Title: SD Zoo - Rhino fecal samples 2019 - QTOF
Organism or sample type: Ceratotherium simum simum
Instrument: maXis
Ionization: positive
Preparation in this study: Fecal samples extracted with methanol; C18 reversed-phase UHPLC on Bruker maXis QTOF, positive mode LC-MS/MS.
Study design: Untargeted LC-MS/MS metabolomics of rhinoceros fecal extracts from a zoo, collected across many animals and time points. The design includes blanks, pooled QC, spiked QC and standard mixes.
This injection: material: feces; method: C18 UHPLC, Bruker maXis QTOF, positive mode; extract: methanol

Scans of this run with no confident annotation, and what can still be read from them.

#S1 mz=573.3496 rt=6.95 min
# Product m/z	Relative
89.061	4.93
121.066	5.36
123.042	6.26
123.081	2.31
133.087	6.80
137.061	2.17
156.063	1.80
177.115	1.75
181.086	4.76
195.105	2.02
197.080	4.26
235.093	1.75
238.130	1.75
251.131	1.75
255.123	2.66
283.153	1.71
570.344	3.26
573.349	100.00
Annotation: Small ions: 123.081 C8H11O+, 89.061 C4H9O2+.

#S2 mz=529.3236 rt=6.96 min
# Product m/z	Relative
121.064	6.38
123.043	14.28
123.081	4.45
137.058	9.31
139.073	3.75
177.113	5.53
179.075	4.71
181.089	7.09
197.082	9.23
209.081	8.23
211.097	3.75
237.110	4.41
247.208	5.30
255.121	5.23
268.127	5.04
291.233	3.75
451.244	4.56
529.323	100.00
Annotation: Small ions: 123.081 C8H11O+.

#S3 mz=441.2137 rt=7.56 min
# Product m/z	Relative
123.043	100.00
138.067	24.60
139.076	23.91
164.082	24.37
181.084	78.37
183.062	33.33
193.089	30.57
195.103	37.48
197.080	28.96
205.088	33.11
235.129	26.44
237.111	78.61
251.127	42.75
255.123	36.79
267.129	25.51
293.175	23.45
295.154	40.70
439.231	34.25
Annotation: Ion C20H34NaO9+, likely [M+Na]+ of C20H34O9; structure open. A better scan would help confirm this.
Annotated peaks: 139.076 = C8H11O2+ | 205.088 = C12H13O3+

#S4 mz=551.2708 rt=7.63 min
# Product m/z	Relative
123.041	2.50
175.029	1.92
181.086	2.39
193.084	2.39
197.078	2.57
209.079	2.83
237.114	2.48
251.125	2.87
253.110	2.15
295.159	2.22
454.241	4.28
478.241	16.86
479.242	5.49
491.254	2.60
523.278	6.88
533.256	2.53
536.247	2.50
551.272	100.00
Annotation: Losses from the precursor: CO to 523.278.

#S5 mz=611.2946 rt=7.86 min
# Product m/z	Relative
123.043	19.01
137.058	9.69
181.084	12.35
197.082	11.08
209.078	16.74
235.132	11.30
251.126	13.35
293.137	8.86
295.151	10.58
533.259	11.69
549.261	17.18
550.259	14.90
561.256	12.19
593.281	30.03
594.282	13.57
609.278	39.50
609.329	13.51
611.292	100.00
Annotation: Unknown.

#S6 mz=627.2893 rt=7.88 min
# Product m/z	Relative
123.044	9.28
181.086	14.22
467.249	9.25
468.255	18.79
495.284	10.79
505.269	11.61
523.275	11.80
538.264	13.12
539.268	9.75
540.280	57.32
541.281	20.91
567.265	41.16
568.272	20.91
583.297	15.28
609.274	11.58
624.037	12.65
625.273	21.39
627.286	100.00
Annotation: Tentative formulas, best first: C27H47O16+ (score 0.14, explains 90%). Losses from the precursor: CO2 to 583.297, C2H4O2 to 567.265.

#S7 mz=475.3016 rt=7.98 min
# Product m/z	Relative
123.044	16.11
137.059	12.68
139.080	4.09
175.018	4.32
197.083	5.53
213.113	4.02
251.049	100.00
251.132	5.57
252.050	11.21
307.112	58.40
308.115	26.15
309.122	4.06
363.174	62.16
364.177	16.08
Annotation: Ion C28H44O4P+, likely [M+H]+ of C28H43O4P; structure open.

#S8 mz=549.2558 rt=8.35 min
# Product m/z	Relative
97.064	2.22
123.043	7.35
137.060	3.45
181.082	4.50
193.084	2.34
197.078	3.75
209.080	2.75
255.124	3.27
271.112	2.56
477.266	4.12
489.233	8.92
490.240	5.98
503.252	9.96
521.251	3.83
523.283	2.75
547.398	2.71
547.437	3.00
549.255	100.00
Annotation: Losses from the precursor: CH2O2 to 503.252, C2H4O2 to 489.233.

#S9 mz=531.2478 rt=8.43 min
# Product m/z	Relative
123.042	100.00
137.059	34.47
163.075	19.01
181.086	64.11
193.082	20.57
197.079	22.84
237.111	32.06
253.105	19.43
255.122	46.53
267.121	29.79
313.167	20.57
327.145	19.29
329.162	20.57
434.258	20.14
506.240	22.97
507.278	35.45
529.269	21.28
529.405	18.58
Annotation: Tentative composition C25H39O12+. A better scan would help confirm this.

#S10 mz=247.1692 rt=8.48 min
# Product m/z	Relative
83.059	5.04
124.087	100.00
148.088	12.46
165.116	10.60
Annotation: Tentative composition C16H23O2+.

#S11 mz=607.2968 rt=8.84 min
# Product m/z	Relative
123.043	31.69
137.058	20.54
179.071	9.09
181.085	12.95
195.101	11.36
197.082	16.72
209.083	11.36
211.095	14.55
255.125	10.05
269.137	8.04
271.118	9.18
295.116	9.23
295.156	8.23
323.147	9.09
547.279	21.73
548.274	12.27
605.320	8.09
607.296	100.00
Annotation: Tentative composition C36H39N4O5+. A better scan would help confirm this.
Annotated peaks: 271.118 = C14H15N4O2+ | 607.296 = C36H39N4O5+ (precursor)

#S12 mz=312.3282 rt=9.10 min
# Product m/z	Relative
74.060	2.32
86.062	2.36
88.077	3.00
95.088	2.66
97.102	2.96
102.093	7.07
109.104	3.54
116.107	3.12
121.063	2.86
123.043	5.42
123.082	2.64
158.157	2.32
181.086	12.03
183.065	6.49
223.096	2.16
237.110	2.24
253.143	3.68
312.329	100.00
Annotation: The ion is C20H42NO+. A better scan would help confirm this.

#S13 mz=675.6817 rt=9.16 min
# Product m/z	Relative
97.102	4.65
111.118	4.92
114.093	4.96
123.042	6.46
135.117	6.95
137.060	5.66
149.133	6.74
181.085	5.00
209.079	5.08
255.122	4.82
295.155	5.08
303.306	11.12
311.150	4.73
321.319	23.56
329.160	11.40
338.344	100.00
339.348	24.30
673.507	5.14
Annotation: Tentative composition C44H87N2O2+. A better scan would help confirm this.
Annotated peaks: 97.102 = C7H13+ | 111.118 = C8H15+ | 114.093 = C6H12NO+ | 135.117 = C10H15+ | 149.133 = C11H17+ | 303.306 = C22H39+ | 338.344 = C22H44NO+

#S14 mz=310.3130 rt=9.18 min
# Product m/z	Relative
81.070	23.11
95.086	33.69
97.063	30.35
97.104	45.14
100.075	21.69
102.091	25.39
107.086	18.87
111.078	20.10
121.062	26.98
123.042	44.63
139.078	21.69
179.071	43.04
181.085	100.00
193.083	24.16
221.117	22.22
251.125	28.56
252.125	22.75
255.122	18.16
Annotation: Tentative composition C20H40NO+. A better scan would help confirm this. Some main peaks are unassigned, so the spectrum may be mixed.

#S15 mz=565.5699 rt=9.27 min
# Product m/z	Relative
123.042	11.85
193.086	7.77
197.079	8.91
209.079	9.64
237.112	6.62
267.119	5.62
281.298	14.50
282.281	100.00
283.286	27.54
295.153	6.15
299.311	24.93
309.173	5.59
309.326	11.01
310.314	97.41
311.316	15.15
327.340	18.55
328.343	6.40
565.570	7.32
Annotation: Tentative composition C36H73N2O2+. A better scan would help confirm this.

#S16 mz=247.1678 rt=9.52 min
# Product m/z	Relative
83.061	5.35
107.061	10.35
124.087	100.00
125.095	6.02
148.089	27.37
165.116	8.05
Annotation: Tentative composition C12H19N6+.
Annotated peaks: 83.061 = C4H7N2+ loss of C8H12N4 | 107.061 = C6H7N2+ loss of C6H12N4 | 124.087 = C6H10N3+ loss of C6H9N3

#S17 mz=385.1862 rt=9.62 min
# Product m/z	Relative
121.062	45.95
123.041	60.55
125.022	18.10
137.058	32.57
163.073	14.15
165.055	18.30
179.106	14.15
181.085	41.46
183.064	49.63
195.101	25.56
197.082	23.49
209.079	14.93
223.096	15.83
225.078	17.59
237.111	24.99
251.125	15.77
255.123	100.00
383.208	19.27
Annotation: Probably not a sample metabolite as such: calcium adduct ion, CaC17H33N2O3S+.

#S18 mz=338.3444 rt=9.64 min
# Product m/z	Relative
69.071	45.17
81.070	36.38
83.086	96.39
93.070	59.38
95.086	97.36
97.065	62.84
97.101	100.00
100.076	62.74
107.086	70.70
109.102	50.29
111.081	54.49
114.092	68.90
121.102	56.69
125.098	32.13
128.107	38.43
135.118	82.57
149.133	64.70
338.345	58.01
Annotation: Ion C22H44NO+, likely [M+H]+ of C22H43NO; structure open.
Annotated peaks: 81.070 = C6H9+ | 83.086 = C6H11+ | 93.070 = C7H9+ | 95.086 = C7H11+ | 97.065 = C6H9O+ | 97.101 = C7H13+ | 100.076 = C5H10NO+ | 107.086 = C8H11+ | 109.102 = C8H13+ | 111.081 = C7H11O+ | 114.092 = C6H12NO+ | 121.102 = C9H13+ | 128.107 = C7H14NO+ | 149.133 = C11H17+ loss of C11H27NO | 338.345 = C22H44NO+ (precursor)

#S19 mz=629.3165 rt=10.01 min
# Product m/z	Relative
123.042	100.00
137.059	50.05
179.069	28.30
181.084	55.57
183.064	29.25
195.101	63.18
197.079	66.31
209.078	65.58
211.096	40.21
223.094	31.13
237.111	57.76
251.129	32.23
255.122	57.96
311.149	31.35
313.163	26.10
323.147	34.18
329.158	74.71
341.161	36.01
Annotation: Tentative formulas, best first: C29H50NaO13+ (score 0.09, explains 100%).

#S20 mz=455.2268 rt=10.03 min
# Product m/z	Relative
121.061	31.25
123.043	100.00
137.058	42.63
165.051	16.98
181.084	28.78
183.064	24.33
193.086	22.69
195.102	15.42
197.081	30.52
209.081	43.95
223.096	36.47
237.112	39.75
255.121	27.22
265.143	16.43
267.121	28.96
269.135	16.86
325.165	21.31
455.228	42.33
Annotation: Ion C21H36NaO9+, likely [M+Na]+ of C21H36O9; structure open. A better scan would help confirm this.
Annotated peaks: 193.086 = C11H13O3+ | 223.096 = C12H15O4+ | 269.135 = C12H22NaO5+ loss of C9H14O4 | 455.228 = C21H36NaO9+ (precursor)

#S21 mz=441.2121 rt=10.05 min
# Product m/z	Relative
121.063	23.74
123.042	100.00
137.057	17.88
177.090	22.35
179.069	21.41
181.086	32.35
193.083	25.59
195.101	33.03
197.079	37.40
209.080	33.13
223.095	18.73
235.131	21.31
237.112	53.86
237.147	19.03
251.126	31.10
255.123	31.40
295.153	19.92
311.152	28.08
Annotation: Ion C20H34NaO9+, likely [M+Na]+ of C20H34O9; structure open. A better scan would help confirm this.
Annotated peaks: 177.090 = C11H13O2+ | 193.083 = C9H14NaO3+ | 223.095 = C10H16NaO4+ | 237.147 = C12H22NaO3+

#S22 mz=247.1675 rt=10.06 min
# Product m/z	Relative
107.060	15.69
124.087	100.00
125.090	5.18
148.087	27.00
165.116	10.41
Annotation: Tentative composition C12H19N6+.
Annotated peaks: 107.060 = C6H7N2+ loss of C6H12N4 | 124.087 = C6H10N3+ loss of C6H9N3 | 148.087 = C8H10N3+ loss of C4H9N3

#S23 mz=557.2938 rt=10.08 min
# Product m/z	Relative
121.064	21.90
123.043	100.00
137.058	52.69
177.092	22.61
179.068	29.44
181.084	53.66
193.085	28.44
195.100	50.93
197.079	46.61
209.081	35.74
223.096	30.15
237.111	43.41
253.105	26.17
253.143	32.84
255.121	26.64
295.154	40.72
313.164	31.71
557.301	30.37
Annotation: Tentative formulas, best first: C26H46NaO11+ (score 0.14, explains 100%).

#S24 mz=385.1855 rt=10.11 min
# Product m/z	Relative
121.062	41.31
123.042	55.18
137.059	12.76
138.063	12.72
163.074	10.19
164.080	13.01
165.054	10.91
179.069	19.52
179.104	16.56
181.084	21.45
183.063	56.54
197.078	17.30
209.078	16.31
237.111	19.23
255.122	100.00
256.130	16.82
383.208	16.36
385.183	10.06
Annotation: Tentative composition C17H30NaO8+.
Annotated peaks: 163.074 = C8H12NaO2+ | 179.104 = C9H16NaO2+ | 385.183 = C17H30NaO8+ (precursor)

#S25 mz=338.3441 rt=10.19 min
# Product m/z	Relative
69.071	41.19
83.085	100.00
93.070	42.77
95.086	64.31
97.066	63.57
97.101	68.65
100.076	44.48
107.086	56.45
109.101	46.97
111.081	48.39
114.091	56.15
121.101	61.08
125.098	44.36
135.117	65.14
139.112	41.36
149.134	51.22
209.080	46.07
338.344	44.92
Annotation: Ion C22H44NO+, likely [M+H]+ of C22H43NO; structure open.
Annotated peaks: 69.071 = C5H9+ | 83.085 = C6H11+ | 93.070 = C7H9+ | 95.086 = C7H11+ | 97.066 = C6H9O+ | 97.101 = C7H13+ | 100.076 = C5H10NO+ | 107.086 = C8H11+ | 109.101 = C8H13+ | 111.081 = C7H11O+ | 114.091 = C6H12NO+ | 121.101 = C9H13+ | 135.117 = C10H15+ | 139.112 = C9H15O+ loss of C13H29N | 149.134 = C11H17+ loss of C11H27NO | 338.344 = C22H44NO+ (precursor)
